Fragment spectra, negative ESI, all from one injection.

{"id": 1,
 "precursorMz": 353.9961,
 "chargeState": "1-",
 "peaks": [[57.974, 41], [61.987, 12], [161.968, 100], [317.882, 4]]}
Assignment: Reads as inorganic or metal-containing ion. A better scan would help confirm this. Eluted at 5.0 min. CE 30.

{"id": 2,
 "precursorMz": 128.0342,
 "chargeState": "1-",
 "peaks": [[82.028, 3, "C4H4NO- (CH2O2 lost)"], [87.099, 1], [128.034, 100, "precursor"]]}
Assignment: The ion is C5H6NO3-. A better scan would help confirm this. Eluted at 5.2 min. CE 30.

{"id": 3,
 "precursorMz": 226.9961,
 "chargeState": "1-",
 "peaks": [[57.033, 17, "C3H5O-"], [71.013, 18, "C3H3O2-"], [73.028, 6, "C3H5O2-"], [83.013, 10, "C4H3O2-"], [85.028, 15, "C4H5O2-"], [99.008, 100, "C4H3O3-"], [111.008, 40, "C5H3O3-"], [112.987, 83, "C4HO4-"], [129.018, 26, "C5H5O4- (CH3ClO3 lost)"], [142.997, 13, "C5H3O5- (CH5ClO2 lost)"], [173.008, 29, "C6H5O6- (H3ClO lost)"], [191.019, 4, "C6H7O7- (HCl lost)"], [226.996, 13, "precursor"]]}
Assignment: C6H8ClO7-; most likely C6H9ClO7 as [M-H]-. No structure assigned. Eluted at 5.2 min. CE 30.
Chance of each structure: 8% O=C1OC(C(O)CO)C2(O)OC12O as [M+Cl]- | 7% 5-[(1S)-1,2-dihydroxyethyl]-4-hydroperoxyoxolane-2,3-dione, O=C1OC(C(O)CO)C(OO)C1=O as [M+Cl]- | 6% 5-[(1S)-1,2-dihydroxyethyl]-3,3-dihydroxyoxolane-2,4-dione, O=C1OC(C(O)CO)C(=O)C1(O)O as [M+Cl]- | 4% O=C(O)C(O)C(O)C(Cl)C(O)C(=O)O as [M-H]- (in silico) | 75% other

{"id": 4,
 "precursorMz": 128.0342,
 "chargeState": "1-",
 "peaks": [[51.020, 1], [82.028, 2, "C4H4NO- (CH2O2 lost)"], [128.034, 100, "precursor"]]}
Assignment: Ion formula probably C5H6NO3-. A better scan would help confirm this. Eluted at 5.0 min. CE 30.

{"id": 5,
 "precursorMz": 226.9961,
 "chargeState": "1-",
 "peaks": [[57.033, 14, "C3H5O-"], [71.013, 17, "C3H3O2-"], [73.028, 5, "C3H5O2-"], [83.013, 11, "C4H3O2-"], [85.028, 13, "C4H5O2-"], [99.008, 100, "C4H3O3-"], [111.008, 45, "C5H3O3-"], [112.987, 82, "C4HO4-"], [129.018, 23, "C5H5O4- (CH3ClO3 lost)"], [142.998, 11, "C5H3O5- (CH5ClO2 lost)"], [173.008, 28, "C6H5O6- (H3ClO lost)"], [191.019, 4, "C6H7O7- (HCl lost)"], [226.996, 11, "precursor"]]}
Assignment: C6H8ClO7-; most likely C6H9ClO7 as [M-H]-. No structure assigned. Eluted at 5.1 min. CE 30.
Chance of each structure: 8% O=C1OC(C(O)CO)C2(O)OC12O as [M+Cl]- | 7% 5-[(1S)-1,2-dihydroxyethyl]-4-hydroperoxyoxolane-2,3-dione, O=C1OC(C(O)CO)C(OO)C1=O as [M+Cl]- | 6% 5-[(1S)-1,2-dihydroxyethyl]-3,3-dihydroxyoxolane-2,4-dione, O=C1OC(C(O)CO)C(=O)C1(O)O as [M+Cl]- | 4% O=C(O)C(O)C(O)C(Cl)C(O)C(=O)O as [M-H]- (in silico) | 75% other

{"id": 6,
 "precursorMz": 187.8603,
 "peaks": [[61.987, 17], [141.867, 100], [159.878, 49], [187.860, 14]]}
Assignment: Reads as inorganic or metal-containing ion. Eluted at 5.2 min. CE 30.

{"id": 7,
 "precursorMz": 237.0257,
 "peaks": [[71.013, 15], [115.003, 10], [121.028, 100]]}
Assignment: The ion is C7H9O9-. This ion alone may not settle the call. The spectrum may be mixed. Eluted at 5.0 min. CE 30.

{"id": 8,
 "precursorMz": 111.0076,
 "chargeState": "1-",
 "peaks": [[55.018, 26, "C3H3O- (C2O2 lost)"], [83.013, 100, "C4H3O2- (CO lost)"], [111.007, 15, "precursor"]]}
Assignment: C5H3O3-; most likely C5H4O3 as [M-H]-. No structure assigned. A better scan would help confirm this. Eluted at 5.1 min. CE 30.
Chance of each structure for C5H4O3 [M-H]-: 22% 3-hydroxy-2H-pyran-2-one, O=c1occcc1O | 3% 3-Hydroxy-4H-pyran-4-one, O=c1ccocc1O | 75% other

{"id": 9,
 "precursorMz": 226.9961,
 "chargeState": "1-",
 "peaks": [[57.033, 16, "C3H5O-"], [71.013, 18, "C3H3O2-"], [73.028, 5, "C3H5O2-"], [83.012, 12, "C4H3O2-"], [85.028, 13, "C4H5O2-"], [99.008, 100, "C4H3O3-"], [111.008, 42, "C5H3O3-"], [112.987, 81, "C4HO4-"], [129.018, 23, "C5H5O4- (CH3ClO3 lost)"], [142.998, 10, "C5H3O5- (CH5ClO2 lost)"], [173.008, 23, "C6H5O6- (H3ClO lost)"], [191.019, 5, "C6H7O7- (HCl lost)"], [226.996, 11, "precursor"]]}
Assignment: C6H8ClO7-; most likely C6H9ClO7 as [M-H]-. No structure assigned. Eluted at 5.0 min. CE 30.
Chance of each structure: 8% O=C1OC(C(O)CO)C2(O)OC12O as [M+Cl]- | 7% 5-[(1S)-1,2-dihydroxyethyl]-4-hydroperoxyoxolane-2,3-dione, O=C1OC(C(O)CO)C(OO)C1=O as [M+Cl]- | 6% 5-[(1S)-1,2-dihydroxyethyl]-3,3-dihydroxyoxolane-2,4-dione, O=C1OC(C(O)CO)C(=O)C1(O)O as [M+Cl]- | 4% O=C(O)C(O)C(O)C(Cl)C(O)C(=O)O as [M-H]- (in silico) | 75% other

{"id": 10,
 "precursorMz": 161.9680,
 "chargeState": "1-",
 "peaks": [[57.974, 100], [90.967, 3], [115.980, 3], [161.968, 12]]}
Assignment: Reads as inorganic or metal-containing ion. Eluted at 5.0 min. CE 30.

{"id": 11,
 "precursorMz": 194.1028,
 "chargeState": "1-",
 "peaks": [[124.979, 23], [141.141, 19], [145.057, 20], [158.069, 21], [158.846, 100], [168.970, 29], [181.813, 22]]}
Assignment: Ion formula probably C7H16NO5-. A better scan would help confirm this. Eluted at 5.0 min. CE 30.

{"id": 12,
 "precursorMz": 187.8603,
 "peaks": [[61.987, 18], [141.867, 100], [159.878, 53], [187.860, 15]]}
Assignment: Reads as inorganic or metal-containing ion. Eluted at 5.2 min. CE 30.

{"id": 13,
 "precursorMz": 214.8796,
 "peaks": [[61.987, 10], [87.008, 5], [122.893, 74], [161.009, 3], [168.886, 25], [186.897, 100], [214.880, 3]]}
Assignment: Reads as inorganic or metal-containing ion. Eluted at 5.2 min. CE 30.

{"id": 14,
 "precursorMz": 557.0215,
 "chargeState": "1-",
 "peaks": [[57.974, 10, "CNS-"], [79.956, 9], [95.951, 14], [96.959, 100, "HO4S-"], [170.048, 3], [204.036, 12], [205.043, 23], [235.055, 30], [241.002, 43], [256.998, 3], [259.014, 12], [272.975, 28], [274.989, 4], [429.041, 6], [446.047, 30], [477.065, 78]]}
Assignment: Ion formula probably C17H21N2O13S3-. Eluted at 5.2 min. CE 30.
Chance of each structure for C17H22N2O13S3 [M-H]-: 15% COn1cc(CC(=NOS(=O)(=O)O)SC2OC(CO)C(O)C(OS(=O)(=O)O)C2O)c2ccccc21 (in silico) | 85% other

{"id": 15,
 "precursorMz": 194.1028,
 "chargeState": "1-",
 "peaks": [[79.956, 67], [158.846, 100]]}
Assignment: Ion formula probably C7H16NO5-. A better scan would help confirm this. Eluted at 5.0 min. CE 30.

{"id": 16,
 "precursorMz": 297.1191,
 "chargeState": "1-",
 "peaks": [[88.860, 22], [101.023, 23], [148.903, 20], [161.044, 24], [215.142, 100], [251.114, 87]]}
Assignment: The ion is C11H21O9-. A better scan would help confirm this. Eluted at 5.2 min. CE 30.

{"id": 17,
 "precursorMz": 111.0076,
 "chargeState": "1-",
 "peaks": [[55.018, 29, "C3H3O- (C2O2 lost)"], [83.013, 100, "C4H3O2- (CO lost)"], [111.008, 19, "precursor"]]}
Assignment: C5H3O3-; most likely C5H4O3 as [M-H]-. No structure assigned. Eluted at 5.0 min. CE 30.
Chance of each structure for C5H4O3 [M-H]-: 10% 3-hydroxy-2H-pyran-2-one, O=c1occcc1O | 7% 3-Hydroxy-4H-pyran-4-one, O=c1ccocc1O | 6% 4-hydroxyfuran-3-carbaldehyde, O=Cc1cocc1O | 4% 5-hydroxyfuran-2-carbaldehyde, O=Cc1ccc(O)o1 | 3% 5-oxo-2H-furan-3-carbaldehyde, O=CC1=CC(=O)OC1 | 70% other

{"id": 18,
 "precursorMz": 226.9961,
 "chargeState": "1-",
 "peaks": [[57.033, 14, "C3H5O-"], [71.013, 17, "C3H3O2-"], [73.028, 5, "C3H5O2-"], [83.013, 9, "C4H3O2-"], [85.028, 13, "C4H5O2-"], [99.008, 100, "C4H3O3-"], [111.008, 41, "C5H3O3-"], [112.987, 78, "C4HO4-"], [129.018, 24, "C5H5O4- (CH3ClO3 lost)"], [142.997, 11, "C5H3O5- (CH5ClO2 lost)"], [173.008, 30, "C6H5O6- (H3ClO lost)"], [191.019, 4, "C6H7O7- (HCl lost)"], [213.244, 3], [213.271, 3], [226.996, 11, "precursor"]]}
Assignment: C6H8ClO7-; most likely C6H9ClO7 as [M-H]-. No structure assigned. Eluted at 5.0 min. CE 30.
Chance of each structure: 8% O=C1OC(C(O)CO)C2(O)OC12O as [M+Cl]- | 7% 5-[(1S)-1,2-dihydroxyethyl]-4-hydroperoxyoxolane-2,3-dione, O=C1OC(C(O)CO)C(OO)C1=O as [M+Cl]- | 6% 5-[(1S)-1,2-dihydroxyethyl]-3,3-dihydroxyoxolane-2,4-dione, O=C1OC(C(O)CO)C(=O)C1(O)O as [M+Cl]- | 4% O=C(O)C(O)C(O)C(Cl)C(O)C(=O)O as [M-H]- (in silico) | 75% other

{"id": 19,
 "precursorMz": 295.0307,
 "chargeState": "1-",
 "peaks": [[57.033, 6, "C3H5O-"], [59.013, 7, "C2H3O2-"], [71.013, 9, "C3H3O2-"], [75.007, 92, "C2H3O3-"], [99.008, 32, "C4H3O3-"], [103.002, 100, "C3H3O4-"], [111.007, 19, "C5H3O3-"], [112.987, 41, "C4HO4-"], [129.018, 11, "C5H5O4-"], [142.997, 19, "C5H3O5-"], [173.008, 10, "C6H5O6-"], [218.244, 3]]}
Assignment: C9H11O11-; most likely C9H12O11 as [M-H]-. No structure assigned. Eluted at 5.1 min. CE 30.

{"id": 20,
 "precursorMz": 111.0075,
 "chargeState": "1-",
 "peaks": [[55.018, 30, "C3H3O- (C2O2 lost)"], [83.013, 100, "C4H3O2- (CO lost)"], [111.007, 20, "precursor"]]}
Assignment: C5H3O3-; most likely C5H4O3 as [M-H]-. No structure assigned. A better scan would help confirm this. Eluted at 5.2 min. CE 30.
Chance of each structure for C5H4O3 [M-H]-: 22% 3-hydroxy-2H-pyran-2-one, O=c1occcc1O | 3% 3-Hydroxy-4H-pyran-4-one, O=c1ccocc1O | 75% other

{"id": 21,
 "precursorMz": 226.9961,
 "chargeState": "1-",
 "peaks": [[57.033, 14, "C3H5O-"], [71.013, 15, "C3H3O2-"], [73.028, 6, "C3H5O2-"], [83.013, 9, "C4H3O2-"], [85.028, 14, "C4H5O2-"], [99.008, 100, "C4H3O3-"], [111.008, 40, "C5H3O3-"], [112.987, 76, "C4HO4-"], [129.018, 23, "C5H5O4- (CH3ClO3 lost)"], [142.998, 8, "C5H3O5- (CH5ClO2 lost)"], [173.008, 27, "C6H5O6- (H3ClO lost)"], [191.019, 3], [226.996, 14, "precursor"]]}
Assignment: C6H8ClO7-; most likely C6H9ClO7 as [M-H]-. No structure assigned. Eluted at 5.1 min. CE 30.
Chance of each structure: 8% O=C1OC(C(O)CO)C2(O)OC12O as [M+Cl]- | 7% 5-[(1S)-1,2-dihydroxyethyl]-4-hydroperoxyoxolane-2,3-dione, O=C1OC(C(O)CO)C(OO)C1=O as [M+Cl]- | 6% 5-[(1S)-1,2-dihydroxyethyl]-3,3-dihydroxyoxolane-2,4-dione, O=C1OC(C(O)CO)C(=O)C1(O)O as [M+Cl]- | 4% O=C(O)C(O)C(O)C(Cl)C(O)C(=O)O as [M-H]- (in silico) | 75% other

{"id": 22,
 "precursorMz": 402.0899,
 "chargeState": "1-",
 "peaks": [[74.990, 39, "C2H3OS-"], [79.956, 11], [95.951, 36], [96.959, 100, "HO4S-"], [160.079, 4], [259.013, 4, "C6H11O9S-"], [402.090, 79, "precursor"]]}
Assignment: Tentatively n-Hexyl glucosinolate, CCCCCCC(=NOS(=O)(=O)O)SC1OC(CO)C(O)C(O)C1O or a related isomer (C13H25NO9S2, [M-H]-). Class: Organooxygen compounds. Eluted at 5.2 min. CE 30.
Chance of each structure for C13H25NO9S2 [M-H]-: 12% 3-Methylpentyl glucosinolate, CCC(C)CCC(=NOS(=O)(=O)O)SC1OC(CO)C(O)C(O)C1O | 11% n-Hexyl glucosinolate, CCCCCCC(=NOS(=O)(=O)O)SC1OC(CO)C(O)C(O)C1O | 7% 4-Methylpentyl glucosinolate, CC(C)CCCC(=NOS(=O)(=O)O)SC1OC(CO)C(O)C(O)C1O | 70% other

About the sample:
Source: Arabidopsis thaliana
Mass spectrometer: Thermo Q Exactive HF hybrid Orbitrap
Preparation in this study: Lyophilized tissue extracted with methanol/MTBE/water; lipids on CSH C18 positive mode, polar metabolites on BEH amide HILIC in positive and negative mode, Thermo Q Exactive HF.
Method: HILIC amide, negative mode
Material: plant tissue
Data set: Arabidopsis Nit1 knockout metabolomics
